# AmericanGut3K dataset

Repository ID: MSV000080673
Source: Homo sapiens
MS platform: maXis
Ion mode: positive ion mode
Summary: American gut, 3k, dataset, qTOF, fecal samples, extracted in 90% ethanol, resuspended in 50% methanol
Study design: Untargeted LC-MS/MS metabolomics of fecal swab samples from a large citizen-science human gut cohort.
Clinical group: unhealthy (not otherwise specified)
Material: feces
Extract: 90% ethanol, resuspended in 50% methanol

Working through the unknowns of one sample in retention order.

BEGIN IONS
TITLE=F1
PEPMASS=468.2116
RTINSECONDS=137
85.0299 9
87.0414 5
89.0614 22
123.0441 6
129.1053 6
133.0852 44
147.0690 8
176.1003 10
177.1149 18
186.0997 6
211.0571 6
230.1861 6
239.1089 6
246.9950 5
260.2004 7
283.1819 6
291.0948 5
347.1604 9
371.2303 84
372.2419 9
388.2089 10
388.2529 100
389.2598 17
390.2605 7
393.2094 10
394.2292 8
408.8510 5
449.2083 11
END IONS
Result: Neutral losses: SO3 to 388.2529. By mass alone: 123.0441 C7H7O2+. Formula: undetermined. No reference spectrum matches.

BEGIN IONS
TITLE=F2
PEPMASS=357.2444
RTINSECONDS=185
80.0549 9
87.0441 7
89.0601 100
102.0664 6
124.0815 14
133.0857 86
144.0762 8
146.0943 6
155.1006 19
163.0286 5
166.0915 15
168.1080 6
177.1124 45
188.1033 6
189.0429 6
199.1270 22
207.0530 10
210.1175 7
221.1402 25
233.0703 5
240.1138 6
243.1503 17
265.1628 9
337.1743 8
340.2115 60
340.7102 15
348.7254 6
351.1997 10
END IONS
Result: By mass alone: 144.0762 C5H10N3O2+, 89.0601 C4H9O2+, 87.0441 C4H7O2+. Formula: undetermined. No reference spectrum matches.

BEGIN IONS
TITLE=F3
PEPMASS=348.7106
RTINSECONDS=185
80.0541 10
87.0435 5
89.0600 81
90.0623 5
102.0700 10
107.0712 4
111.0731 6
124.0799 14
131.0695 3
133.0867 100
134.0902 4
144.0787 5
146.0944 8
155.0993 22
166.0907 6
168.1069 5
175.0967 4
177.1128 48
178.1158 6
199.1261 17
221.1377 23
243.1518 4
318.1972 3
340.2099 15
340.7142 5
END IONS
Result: By mass alone: 89.0600 C4H9O2+. Formula: undetermined. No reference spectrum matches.

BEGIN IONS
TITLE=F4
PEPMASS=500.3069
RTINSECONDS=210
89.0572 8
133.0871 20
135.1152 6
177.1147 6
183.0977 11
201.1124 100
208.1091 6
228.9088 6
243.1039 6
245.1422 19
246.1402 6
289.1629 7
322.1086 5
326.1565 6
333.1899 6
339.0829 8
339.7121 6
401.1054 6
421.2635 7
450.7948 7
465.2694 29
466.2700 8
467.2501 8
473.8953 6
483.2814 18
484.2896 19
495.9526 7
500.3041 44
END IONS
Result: Neutral losses: NH3 to 483.2814, H2O + NH3 to 465.2694. Formula: undetermined. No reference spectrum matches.

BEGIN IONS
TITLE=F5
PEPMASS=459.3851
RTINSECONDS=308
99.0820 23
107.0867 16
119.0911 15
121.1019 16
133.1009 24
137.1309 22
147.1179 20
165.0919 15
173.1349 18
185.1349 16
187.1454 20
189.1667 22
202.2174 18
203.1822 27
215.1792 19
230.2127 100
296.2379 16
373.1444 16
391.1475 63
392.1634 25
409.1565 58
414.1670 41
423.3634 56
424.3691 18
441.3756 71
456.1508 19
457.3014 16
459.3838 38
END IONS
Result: Composition C30H51O3+; not identified further. A better scan would help confirm this. Some main peaks are unassigned, so the spectrum may be mixed.

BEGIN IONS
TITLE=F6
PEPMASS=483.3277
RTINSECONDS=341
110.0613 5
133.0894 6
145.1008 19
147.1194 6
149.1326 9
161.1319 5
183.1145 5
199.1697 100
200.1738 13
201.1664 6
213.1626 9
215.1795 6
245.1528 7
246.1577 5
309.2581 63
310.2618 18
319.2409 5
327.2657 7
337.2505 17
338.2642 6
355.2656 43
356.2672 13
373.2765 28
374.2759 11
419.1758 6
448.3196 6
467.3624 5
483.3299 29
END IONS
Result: By mass alone: 149.1326 C11H17+, 145.1008 C11H13+. Formula: undetermined. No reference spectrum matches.

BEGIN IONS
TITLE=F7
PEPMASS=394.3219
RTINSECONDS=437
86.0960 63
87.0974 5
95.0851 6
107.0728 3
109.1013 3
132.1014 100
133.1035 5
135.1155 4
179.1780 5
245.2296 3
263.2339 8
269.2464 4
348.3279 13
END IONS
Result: By mass alone: 95.0851 C7H11+, 86.0960 C5H12N+. Formula: undetermined. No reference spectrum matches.

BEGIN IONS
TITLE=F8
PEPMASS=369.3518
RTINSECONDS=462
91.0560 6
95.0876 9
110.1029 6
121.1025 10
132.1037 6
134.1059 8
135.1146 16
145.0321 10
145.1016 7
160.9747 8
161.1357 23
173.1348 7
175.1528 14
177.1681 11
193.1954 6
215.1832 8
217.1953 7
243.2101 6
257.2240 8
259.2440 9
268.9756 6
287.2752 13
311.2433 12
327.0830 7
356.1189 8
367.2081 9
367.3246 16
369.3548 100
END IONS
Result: By mass alone: 145.1016 C11H13+. Formula: undetermined. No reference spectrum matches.

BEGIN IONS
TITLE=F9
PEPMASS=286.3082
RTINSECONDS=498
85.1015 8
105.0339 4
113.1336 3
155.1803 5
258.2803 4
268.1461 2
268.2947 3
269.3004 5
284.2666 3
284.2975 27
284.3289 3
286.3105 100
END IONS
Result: Ion formula probably C18H40NO+. A better scan would help confirm this.

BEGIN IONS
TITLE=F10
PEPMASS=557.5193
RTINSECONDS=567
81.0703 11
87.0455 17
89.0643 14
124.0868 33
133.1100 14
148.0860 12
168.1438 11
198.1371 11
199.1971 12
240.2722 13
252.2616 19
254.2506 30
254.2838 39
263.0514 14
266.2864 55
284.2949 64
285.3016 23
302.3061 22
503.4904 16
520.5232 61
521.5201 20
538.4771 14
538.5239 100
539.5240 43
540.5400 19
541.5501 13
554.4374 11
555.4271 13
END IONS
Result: By mass alone: 148.0860 C8H10N3+, 81.0703 C6H9+. Formula: undetermined. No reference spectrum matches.

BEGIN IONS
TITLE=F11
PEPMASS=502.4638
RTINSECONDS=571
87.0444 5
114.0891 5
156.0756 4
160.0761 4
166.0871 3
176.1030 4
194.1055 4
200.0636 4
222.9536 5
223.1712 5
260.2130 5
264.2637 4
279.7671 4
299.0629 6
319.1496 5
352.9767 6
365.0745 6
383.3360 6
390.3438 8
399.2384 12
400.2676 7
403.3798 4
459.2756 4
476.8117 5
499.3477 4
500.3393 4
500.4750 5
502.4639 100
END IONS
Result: Ion formula probably C33H60NO2+. A better scan would help confirm this.

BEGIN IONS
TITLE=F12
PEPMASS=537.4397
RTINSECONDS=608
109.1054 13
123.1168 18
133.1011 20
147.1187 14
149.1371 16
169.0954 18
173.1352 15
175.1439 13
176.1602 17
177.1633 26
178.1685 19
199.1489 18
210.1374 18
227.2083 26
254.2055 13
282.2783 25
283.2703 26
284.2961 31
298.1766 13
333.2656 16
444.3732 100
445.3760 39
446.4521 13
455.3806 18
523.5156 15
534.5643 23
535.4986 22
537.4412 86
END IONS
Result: By mass alone: 123.1168 C9H15+. Formula: undetermined. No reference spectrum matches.
